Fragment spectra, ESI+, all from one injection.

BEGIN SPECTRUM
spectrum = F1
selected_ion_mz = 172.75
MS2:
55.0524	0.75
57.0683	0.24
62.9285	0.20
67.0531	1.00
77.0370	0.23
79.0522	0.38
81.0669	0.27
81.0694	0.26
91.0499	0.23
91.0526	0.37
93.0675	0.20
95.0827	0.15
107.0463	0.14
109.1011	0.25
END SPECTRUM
No formula scored well. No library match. Eluted at 1344 s.

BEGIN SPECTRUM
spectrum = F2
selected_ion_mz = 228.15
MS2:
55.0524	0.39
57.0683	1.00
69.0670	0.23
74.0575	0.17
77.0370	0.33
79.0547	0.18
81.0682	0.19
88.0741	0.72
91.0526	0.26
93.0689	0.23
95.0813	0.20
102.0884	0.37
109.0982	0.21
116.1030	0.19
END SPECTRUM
By mass alone: 79.0547 C6H7+. No formula scored well. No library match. Eluted at 1344 s.

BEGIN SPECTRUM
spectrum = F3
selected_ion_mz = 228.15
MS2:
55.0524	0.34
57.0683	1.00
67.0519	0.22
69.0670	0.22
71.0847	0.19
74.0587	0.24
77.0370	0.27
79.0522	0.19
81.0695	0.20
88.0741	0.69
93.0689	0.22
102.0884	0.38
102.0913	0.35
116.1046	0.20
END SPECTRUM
No formula scored well. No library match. Eluted at 1343 s.

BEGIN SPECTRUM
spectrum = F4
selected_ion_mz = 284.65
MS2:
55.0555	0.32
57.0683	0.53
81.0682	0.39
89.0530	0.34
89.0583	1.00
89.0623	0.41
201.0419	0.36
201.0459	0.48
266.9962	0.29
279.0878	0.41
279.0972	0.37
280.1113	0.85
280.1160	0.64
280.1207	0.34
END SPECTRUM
No formula scored well. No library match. Eluted at 1345 s.

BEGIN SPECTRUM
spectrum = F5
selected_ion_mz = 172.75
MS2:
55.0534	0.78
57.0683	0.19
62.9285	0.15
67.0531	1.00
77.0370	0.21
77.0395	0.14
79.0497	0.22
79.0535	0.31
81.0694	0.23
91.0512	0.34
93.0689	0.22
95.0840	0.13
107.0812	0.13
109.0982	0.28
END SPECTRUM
No formula scored well. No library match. Eluted at 1345 s.

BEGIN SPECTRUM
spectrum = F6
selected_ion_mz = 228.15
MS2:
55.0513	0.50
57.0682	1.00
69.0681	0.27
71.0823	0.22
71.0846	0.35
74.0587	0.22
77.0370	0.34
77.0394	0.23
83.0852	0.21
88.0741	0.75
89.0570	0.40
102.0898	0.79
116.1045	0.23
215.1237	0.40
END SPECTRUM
By mass alone: 83.0852 C6H11+. No formula scored well. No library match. Eluted at 1342 s.

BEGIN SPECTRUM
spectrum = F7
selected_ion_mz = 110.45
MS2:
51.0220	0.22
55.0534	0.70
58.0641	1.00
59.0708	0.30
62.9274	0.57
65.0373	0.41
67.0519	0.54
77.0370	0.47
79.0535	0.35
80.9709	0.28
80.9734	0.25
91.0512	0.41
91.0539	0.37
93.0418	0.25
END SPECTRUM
No formula scored well. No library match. Eluted at 1343 s.

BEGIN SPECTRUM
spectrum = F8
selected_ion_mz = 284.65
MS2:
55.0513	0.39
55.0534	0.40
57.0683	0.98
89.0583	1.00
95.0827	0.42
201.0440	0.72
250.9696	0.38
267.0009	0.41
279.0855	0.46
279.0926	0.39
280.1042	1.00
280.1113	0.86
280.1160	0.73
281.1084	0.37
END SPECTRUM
No formula scored well. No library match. Eluted at 1346 s.

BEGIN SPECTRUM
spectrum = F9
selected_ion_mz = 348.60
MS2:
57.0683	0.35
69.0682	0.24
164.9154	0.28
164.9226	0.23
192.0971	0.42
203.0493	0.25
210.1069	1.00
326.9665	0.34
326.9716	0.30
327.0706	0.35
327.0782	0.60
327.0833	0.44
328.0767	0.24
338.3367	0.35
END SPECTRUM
No formula scored well. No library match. Eluted at 1345 s.

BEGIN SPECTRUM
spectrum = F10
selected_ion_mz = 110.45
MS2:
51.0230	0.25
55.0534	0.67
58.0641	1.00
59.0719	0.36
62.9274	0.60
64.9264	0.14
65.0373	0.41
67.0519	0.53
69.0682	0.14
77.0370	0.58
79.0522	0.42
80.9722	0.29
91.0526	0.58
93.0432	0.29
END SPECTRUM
No formula scored well. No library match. Eluted at 1344 s.

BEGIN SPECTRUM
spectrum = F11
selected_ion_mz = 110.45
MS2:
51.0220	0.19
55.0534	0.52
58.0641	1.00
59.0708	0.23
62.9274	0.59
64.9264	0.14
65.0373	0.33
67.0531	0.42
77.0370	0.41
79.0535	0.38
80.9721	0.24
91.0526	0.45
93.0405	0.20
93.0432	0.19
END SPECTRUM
No formula scored well. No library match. Eluted at 1344 s.

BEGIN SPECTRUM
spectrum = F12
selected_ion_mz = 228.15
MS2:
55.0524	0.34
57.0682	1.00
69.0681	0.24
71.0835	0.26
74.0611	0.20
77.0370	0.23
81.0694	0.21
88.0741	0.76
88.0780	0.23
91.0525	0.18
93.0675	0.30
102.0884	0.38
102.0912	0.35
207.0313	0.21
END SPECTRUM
No formula scored well. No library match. Eluted at 1342 s.

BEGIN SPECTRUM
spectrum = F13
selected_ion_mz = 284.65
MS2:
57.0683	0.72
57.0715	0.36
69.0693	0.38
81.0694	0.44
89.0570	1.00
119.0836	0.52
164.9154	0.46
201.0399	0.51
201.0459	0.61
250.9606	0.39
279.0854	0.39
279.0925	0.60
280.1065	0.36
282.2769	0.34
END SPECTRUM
No formula scored well. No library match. Eluted at 1340 s.

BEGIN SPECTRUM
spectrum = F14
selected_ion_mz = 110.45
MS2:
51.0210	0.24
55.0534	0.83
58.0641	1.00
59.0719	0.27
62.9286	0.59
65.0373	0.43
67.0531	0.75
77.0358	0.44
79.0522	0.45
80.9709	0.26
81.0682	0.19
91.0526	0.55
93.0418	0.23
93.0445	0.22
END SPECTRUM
No formula scored well. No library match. Eluted at 1346 s.

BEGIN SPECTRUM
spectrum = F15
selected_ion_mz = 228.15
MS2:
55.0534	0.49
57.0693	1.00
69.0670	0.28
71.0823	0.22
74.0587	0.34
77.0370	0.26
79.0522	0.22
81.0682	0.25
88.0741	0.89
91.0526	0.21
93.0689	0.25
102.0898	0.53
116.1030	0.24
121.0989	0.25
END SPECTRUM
No formula scored well. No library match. Eluted at 1341 s.

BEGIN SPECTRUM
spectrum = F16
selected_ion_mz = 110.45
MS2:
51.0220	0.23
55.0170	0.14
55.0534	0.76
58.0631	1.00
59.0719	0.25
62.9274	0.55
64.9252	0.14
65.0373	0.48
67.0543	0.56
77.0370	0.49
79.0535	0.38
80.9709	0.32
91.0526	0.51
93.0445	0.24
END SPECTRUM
No formula scored well. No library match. Eluted at 1346 s.

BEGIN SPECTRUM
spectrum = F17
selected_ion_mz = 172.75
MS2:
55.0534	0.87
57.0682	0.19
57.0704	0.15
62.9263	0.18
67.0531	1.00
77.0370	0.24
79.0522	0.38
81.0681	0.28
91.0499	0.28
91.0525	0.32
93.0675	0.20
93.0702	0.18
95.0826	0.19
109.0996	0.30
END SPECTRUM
No formula scored well. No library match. Eluted at 1342 s.

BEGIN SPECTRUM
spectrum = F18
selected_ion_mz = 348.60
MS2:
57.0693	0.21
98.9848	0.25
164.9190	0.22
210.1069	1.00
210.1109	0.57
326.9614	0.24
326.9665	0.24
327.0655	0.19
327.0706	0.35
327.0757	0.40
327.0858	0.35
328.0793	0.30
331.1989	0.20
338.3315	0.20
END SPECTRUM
No formula scored well. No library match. Eluted at 1341 s.

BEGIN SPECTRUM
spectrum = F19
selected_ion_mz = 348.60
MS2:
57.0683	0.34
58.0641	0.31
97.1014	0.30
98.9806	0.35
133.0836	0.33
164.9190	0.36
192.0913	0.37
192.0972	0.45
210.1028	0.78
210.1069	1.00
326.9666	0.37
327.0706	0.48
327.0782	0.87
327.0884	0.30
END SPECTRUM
By mass alone: 97.1014 C7H13+. No formula scored well. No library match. Eluted at 1343 s.

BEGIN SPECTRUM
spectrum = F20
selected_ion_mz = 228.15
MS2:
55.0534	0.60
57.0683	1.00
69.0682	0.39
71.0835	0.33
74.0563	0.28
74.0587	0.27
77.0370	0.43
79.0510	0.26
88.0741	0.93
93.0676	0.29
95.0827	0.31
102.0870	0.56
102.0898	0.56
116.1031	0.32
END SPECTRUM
No formula scored well. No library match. Eluted at 1344 s.

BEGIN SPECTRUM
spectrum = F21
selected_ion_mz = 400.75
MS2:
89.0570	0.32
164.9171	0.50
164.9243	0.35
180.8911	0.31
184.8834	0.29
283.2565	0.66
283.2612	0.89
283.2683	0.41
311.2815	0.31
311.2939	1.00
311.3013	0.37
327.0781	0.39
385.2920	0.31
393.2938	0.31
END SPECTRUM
No formula scored well. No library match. Eluted at 1342 s.

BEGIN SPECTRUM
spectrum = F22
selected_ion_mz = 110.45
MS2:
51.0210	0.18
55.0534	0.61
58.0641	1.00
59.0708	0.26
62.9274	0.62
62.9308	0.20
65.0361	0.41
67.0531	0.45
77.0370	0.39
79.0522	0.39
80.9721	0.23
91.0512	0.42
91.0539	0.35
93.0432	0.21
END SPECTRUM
No formula scored well. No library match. Eluted at 1341 s.

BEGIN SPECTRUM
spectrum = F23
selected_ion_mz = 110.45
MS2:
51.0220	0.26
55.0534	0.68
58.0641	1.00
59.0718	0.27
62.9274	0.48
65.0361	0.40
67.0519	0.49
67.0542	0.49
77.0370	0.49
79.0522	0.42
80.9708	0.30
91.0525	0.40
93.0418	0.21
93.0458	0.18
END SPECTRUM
No formula scored well. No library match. Eluted at 1342 s.

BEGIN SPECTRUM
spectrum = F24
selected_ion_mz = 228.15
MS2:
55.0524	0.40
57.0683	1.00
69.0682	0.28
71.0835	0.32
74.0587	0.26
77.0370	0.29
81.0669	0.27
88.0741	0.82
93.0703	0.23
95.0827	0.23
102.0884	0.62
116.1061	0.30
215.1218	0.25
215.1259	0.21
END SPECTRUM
By mass alone: 93.0703 C7H9+. No formula scored well. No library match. Eluted at 1346 s.

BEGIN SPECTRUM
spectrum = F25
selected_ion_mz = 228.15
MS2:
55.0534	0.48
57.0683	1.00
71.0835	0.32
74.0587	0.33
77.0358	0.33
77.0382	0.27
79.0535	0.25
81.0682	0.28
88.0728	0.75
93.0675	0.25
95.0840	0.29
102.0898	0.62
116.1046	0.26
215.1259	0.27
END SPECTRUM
By mass alone: 77.0382 C6H5+. No formula scored well. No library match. Eluted at 1345 s.

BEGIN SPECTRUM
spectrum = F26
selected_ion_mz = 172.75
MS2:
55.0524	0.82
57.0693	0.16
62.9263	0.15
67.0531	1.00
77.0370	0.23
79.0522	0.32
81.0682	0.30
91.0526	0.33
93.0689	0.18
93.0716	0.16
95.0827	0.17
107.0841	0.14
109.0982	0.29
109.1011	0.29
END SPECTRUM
No formula scored well. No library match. Eluted at 1346 s.

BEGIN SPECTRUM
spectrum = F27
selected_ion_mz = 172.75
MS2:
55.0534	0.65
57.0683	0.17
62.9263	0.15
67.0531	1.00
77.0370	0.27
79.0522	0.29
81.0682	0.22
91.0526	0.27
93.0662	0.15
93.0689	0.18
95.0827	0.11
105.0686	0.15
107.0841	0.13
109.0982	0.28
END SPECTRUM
No formula scored well. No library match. Eluted at 1344 s.

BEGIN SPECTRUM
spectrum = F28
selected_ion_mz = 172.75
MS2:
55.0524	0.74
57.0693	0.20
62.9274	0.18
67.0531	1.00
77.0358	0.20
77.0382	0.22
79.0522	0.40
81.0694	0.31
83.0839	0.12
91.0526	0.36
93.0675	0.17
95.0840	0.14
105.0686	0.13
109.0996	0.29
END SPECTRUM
No formula scored well. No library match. Eluted at 1341 s.

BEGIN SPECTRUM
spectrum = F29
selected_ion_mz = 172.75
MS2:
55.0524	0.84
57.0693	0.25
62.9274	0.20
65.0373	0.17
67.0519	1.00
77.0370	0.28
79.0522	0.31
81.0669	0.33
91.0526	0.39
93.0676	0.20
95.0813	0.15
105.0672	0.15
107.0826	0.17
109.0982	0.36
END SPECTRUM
No formula scored well. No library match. Eluted at 1343 s.

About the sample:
Source given for the study: Water
Run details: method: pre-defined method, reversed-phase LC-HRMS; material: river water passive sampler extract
